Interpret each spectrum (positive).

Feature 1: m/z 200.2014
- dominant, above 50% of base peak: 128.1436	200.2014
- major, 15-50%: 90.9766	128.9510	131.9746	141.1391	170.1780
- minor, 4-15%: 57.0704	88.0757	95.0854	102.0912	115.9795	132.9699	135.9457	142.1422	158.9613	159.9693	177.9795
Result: C12H26NO+; most likely C12H25NO as [M+H]+. No structure assigned. RT 6.2 min.

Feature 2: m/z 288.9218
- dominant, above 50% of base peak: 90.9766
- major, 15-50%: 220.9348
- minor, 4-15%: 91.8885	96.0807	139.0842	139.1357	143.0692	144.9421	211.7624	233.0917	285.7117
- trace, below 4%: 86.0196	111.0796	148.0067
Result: Likely inorganic or metal-containing ion. A better scan would help confirm this. Confidence 0.78. RT 6.3 min.

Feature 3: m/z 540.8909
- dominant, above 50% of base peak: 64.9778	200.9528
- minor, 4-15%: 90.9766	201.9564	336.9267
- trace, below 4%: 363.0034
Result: Likely inorganic or metal-containing ion. Confidence 0.80. RT 6.2 min.

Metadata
Instrument: Q Exactive
Study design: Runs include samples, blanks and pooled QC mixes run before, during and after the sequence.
Dataset: Laboratory UC Berkeley Metabolomics
